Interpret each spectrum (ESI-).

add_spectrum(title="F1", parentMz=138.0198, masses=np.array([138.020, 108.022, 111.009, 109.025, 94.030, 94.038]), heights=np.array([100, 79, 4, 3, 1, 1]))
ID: Ranked ion formulas (unconfirmed): C6H4NO3- 0.89. The first would be C6H5NO3 as [M-H]-. CE 27.5.

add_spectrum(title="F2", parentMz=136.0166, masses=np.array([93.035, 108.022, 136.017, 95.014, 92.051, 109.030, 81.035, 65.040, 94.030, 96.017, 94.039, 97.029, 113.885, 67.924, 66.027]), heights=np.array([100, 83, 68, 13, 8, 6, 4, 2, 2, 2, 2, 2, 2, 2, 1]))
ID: Losses from the precursor: CO to 108.022. Small ions: 95.014 C5H3O2-. CE 27.5.

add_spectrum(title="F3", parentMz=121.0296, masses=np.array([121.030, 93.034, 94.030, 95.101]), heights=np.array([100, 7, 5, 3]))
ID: C7H5O2-; most likely C7H6O2 as [M-H]-. No structure assigned. CE 27.5.

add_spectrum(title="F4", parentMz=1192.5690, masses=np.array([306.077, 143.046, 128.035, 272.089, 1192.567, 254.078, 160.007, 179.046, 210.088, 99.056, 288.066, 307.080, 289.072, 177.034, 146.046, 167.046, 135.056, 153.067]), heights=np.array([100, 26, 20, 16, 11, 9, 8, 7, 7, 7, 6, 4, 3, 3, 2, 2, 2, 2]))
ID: Small ions: 143.046 C5H7N2O3-, 128.035 C5H6NO3-, 99.056 C4H7N2O-. CE 27.5.

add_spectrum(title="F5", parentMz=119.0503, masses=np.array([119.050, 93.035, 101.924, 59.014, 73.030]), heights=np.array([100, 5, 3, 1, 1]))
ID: C8H7O-; most likely C8H8O as [M-H]-. No structure assigned. CE 27.5.

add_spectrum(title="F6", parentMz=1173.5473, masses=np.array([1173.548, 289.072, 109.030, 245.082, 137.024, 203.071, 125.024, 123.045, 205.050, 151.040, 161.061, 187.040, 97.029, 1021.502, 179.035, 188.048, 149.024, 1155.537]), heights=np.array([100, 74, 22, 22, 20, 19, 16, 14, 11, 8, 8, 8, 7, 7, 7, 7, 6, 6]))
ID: Small ions: 149.024 C8H5O3-, 125.024 C6H5O3-, 123.045 C7H7O2-, 109.030 C6H5O2-, 97.029 C5H5O2-. CE 27.5.

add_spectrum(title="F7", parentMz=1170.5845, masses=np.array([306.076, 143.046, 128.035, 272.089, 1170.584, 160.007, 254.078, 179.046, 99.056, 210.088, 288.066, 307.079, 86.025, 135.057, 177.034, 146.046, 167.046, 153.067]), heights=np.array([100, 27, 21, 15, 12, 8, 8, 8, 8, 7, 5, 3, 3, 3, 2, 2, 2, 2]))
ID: Small ions: 143.046 C5H7N2O3-, 128.035 C5H6NO3-, 99.056 C4H7N2O-. CE 27.5.

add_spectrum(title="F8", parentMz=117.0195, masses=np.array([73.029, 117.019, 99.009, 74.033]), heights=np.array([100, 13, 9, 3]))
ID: Likely Succinic acid, O=C(O)CCC(=O)O (C4H6O4, [M-H]-). Estimated probability 0.73. CE 27.5.
Peaks: 117.019 C4H5O4- (precursor) | 99.009 C4H3O3- loss of H2O | 73.029 C3H5O2- loss of CO2
Candidates for C4H6O4 [M-H]-, with the chance of each: Succinic acid, O=C(O)CCC(=O)O: 73% | other: 27%

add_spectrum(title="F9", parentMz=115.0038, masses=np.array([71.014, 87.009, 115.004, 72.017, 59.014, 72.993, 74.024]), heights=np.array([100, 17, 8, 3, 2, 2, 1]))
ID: Likely Fumaric acid, O=C(O)C=CC(=O)O (C4H4O4, [M-H]-). Estimated probability 0.80. CE 27.5.
Peaks: 115.004 C4H3O4- (precursor) | 87.009 C3H3O3- loss of CO | 71.014 C3H3O2- loss of CO2
Candidates for C4H4O4 [M-H]-, with the chance of each: Fumaric acid, O=C(O)C=CC(=O)O: 80% | other: 20%

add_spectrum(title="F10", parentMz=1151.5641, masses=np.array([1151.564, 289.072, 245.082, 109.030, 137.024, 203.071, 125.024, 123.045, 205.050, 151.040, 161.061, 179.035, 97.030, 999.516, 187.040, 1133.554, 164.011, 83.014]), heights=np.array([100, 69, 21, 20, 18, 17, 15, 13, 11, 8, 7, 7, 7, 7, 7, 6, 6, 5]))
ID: Small ions: 151.040 C8H7O3-, 125.024 C6H5O3-, 123.045 C7H7O2-, 109.030 C6H5O2-, 97.030 C5H5O2-, 83.014 C4H3O2-. CE 27.5.

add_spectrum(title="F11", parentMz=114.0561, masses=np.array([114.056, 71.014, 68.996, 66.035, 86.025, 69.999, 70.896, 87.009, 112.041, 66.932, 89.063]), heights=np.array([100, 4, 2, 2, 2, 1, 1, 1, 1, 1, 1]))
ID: Best structure, with high confidence: Proline, O=C(O)C1CCCN1 (C5H9NO2, [M-H]-). CE 27.5.

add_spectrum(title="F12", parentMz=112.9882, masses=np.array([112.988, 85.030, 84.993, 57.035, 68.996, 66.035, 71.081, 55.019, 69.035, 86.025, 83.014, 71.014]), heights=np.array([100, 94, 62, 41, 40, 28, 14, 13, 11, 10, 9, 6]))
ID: Losses from the precursor: CO to 84.993. CE 27.5.

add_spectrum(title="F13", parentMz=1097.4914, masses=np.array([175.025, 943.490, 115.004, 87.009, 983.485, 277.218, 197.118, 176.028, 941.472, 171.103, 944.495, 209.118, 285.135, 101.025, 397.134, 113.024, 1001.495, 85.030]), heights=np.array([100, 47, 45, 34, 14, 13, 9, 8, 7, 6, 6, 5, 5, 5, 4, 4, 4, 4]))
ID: Small ions: 171.103 C9H15O3-, 115.004 C4H3O4-, 87.009 C3H3O3-. CE 27.5.

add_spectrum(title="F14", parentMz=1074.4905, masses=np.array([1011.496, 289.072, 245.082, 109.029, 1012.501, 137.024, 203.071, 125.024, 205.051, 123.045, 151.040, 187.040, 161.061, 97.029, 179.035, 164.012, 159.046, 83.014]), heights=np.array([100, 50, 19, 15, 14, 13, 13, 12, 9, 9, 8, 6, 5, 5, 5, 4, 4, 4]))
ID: Small ions: 151.040 C8H7O3-, 125.024 C6H5O3-, 123.045 C7H7O2-, 109.029 C6H5O2-. CE 27.5.

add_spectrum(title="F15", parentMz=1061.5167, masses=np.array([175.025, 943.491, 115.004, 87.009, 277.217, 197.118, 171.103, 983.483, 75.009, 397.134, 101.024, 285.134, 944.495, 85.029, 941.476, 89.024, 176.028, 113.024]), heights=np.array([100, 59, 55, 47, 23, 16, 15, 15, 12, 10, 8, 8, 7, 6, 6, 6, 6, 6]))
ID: Small ions: 171.103 C9H15O3-, 115.004 C4H3O4-, 113.024 C5H5O3-, 101.024 C4H5O3-, 89.024 C3H5O3-, 87.009 C3H3O3-, 85.029 C4H5O2-, 75.009 C2H3O3-. CE 27.5.

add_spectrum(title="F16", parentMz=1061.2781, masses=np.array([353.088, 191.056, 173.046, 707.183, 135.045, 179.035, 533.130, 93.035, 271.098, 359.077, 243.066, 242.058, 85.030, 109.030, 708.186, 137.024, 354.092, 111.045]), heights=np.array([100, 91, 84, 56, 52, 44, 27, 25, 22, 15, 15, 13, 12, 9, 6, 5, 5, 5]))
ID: Small ions: 173.046 C7H9O5-, 137.024 C7H5O3-, 111.045 C6H7O2-, 109.030 C6H5O2-, 93.035 C6H5O-, 85.030 C4H5O2-. Commonly read as 93.035 (phenolate), though other structures fit. CE 27.5.

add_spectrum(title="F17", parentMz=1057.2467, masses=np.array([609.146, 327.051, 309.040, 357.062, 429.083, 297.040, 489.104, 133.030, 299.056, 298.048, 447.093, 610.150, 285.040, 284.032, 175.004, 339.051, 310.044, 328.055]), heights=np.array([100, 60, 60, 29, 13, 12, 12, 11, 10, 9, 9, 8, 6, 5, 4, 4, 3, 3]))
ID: Best ion formula, uncertain: C48H49O27-. Estimated probability 0.57. CE 27.5.
Peaks: 609.146 C27H29O16- | 489.104 C23H21O12- | 447.093 C21H19O11- | 429.083 C21H17O10- | 357.062 C18H13O8- | 327.051 C17H11O7- | 309.040 C17H9O6- | 299.056 C16H11O6- | 297.040 C16H9O6- | 285.040 C15H9O6- | 133.030 C8H5O2-

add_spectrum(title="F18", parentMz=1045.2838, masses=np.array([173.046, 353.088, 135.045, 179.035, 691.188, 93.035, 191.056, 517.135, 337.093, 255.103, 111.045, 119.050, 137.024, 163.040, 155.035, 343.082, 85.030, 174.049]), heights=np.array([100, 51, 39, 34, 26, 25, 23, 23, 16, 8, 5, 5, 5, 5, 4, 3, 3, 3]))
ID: Best ion formula, uncertain: C48H53O26-. Estimated probability 0.57. CE 27.5.
Peaks: 691.188 C32H35O17- | 517.135 C25H25O12- | 353.088 C16H17O9- | 337.093 C16H17O8- | 255.103 C16H15O3- | 191.056 C7H11O6- | 179.035 C9H7O4- | 173.046 C7H9O5- | 163.040 C9H7O3- | 155.035 C7H7O4- | 137.024 C7H5O3- | 135.045 C8H7O2- | 119.050 C8H7O- | 111.045 C6H7O2- | 93.035 C6H5O-

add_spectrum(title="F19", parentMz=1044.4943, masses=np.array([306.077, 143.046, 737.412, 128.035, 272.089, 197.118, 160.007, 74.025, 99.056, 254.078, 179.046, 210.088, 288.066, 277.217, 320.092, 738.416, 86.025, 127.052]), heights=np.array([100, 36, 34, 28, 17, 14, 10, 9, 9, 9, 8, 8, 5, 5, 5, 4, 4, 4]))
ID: Small ions: 143.046 C5H7N2O3-, 128.035 C5H6NO3-, 99.056 C4H7N2O-, 74.025 C2H4NO2-. CE 27.5.

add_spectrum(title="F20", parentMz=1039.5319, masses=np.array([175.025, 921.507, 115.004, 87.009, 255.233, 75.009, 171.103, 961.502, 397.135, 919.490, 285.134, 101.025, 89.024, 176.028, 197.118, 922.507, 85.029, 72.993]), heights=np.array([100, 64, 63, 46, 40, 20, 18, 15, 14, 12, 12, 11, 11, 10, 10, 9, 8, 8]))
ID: Small ions: 171.103 C9H15O3-, 115.004 C4H3O4-, 101.025 C4H5O3-, 89.024 C3H5O3-, 87.009 C3H3O3-, 85.029 C4H5O2-, 75.009 C2H3O3-, 72.993 C2HO3-. CE 27.5.

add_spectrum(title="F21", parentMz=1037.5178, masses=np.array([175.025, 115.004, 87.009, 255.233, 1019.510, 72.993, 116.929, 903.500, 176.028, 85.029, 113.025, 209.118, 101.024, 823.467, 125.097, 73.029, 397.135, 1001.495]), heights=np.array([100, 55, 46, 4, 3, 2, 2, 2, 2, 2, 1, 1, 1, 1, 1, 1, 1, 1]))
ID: Small ions: 115.004 C4H3O4-, 87.009 C3H3O3-. CE 27.5.

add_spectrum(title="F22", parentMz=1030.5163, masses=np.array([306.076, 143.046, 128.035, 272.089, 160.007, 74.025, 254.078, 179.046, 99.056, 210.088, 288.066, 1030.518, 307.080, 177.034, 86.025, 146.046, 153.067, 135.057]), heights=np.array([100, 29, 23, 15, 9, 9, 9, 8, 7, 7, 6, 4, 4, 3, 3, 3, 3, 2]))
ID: Small ions: 143.046 C5H7N2O3-, 128.035 C5H6NO3-, 99.056 C4H7N2O-, 74.025 C2H4NO2-. CE 27.5.

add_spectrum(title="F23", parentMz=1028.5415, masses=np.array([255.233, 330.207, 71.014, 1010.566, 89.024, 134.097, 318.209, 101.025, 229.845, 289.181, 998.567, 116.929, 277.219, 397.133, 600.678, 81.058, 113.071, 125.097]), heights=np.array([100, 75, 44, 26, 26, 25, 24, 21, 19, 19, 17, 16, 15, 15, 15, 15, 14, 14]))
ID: Small ions: 125.097 C8H13O-, 101.025 C4H5O3-, 89.024 C3H5O3-, 71.014 C3H3O2-. Commonly read as 89.024 (lactate), though other structures fit. CE 27.5.

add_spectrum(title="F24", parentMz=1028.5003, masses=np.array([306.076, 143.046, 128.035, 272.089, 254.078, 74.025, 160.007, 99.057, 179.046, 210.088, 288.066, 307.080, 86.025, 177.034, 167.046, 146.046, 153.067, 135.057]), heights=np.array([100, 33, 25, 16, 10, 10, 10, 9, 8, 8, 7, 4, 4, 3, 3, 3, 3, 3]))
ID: Small ions: 143.046 C5H7N2O3-, 128.035 C5H6NO3-, 99.057 C4H7N2O-, 74.025 C2H4NO2-. CE 27.5.

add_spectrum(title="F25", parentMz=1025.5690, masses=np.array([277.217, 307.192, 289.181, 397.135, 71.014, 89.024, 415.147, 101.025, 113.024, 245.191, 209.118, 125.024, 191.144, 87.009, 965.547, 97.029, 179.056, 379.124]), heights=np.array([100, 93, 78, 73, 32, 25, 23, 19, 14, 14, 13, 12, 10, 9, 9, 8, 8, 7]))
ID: Small ions: 125.024 C6H5O3-, 113.024 C5H5O3-, 101.025 C4H5O3-, 97.029 C5H5O2-, 89.024 C3H5O3-, 87.009 C3H3O3-, 71.014 C3H3O2-. Commonly read as 89.024 (lactate), though other structures fit. CE 27.5.

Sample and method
Study organism: Tamarindus indica
Instrument: Q Exactive
Study: Reference metabolome of Tamarindus indica, several tissues, redundant spectra removed
